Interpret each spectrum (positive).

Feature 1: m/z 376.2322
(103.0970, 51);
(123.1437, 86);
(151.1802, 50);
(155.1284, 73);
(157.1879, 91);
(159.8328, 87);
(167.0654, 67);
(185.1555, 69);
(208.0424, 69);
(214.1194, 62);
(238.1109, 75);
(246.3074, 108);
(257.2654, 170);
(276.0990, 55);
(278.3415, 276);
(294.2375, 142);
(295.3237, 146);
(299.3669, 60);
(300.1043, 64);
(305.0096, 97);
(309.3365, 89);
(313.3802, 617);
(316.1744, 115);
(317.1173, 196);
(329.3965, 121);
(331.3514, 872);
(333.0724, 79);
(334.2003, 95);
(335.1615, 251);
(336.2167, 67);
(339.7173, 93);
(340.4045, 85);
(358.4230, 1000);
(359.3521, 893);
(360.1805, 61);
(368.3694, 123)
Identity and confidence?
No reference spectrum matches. No confident formula. Low-mass fragments fit 155.1284 C7H15N4+, 103.0970 C3H11N4+. It comes off at 2.1 min.

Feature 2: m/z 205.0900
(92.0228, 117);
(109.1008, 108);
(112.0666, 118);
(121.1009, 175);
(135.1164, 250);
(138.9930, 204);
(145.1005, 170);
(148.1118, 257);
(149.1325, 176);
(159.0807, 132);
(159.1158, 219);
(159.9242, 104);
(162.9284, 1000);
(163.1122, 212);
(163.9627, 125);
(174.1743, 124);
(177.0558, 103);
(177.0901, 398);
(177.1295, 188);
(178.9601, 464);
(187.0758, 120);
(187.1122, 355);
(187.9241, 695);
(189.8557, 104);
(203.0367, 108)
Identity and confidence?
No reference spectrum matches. No confident formula. Low-mass fragments fit 145.1005 C11H13+, 109.1008 C8H13+. It comes off at 1.5 min.

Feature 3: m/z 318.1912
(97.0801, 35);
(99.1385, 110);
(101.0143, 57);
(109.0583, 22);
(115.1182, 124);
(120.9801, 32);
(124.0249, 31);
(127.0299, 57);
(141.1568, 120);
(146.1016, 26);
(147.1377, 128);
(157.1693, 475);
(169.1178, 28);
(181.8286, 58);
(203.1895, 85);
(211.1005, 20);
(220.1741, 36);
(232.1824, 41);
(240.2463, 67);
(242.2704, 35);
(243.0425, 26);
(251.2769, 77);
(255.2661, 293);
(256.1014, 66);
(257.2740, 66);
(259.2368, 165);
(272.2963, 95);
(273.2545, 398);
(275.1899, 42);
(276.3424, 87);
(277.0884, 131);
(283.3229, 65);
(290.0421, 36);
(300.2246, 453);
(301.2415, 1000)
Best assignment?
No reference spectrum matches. No confident formula. Low-mass fragments fit 157.1693 C9H21N2+, 147.1377 C8H19O2+. It comes off at 1.4 min.

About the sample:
Organism: Homo sapiens
MS platform: LTQ Orbitrap Velos
Sample metadata: treatment: icMERS-CoV infection; material: primary human airway epithelial cells; time: 48 h; method: lipidomics LC-MS/MS positive mode, HSS T3 column, LTQ Orbitrap Velos
Project: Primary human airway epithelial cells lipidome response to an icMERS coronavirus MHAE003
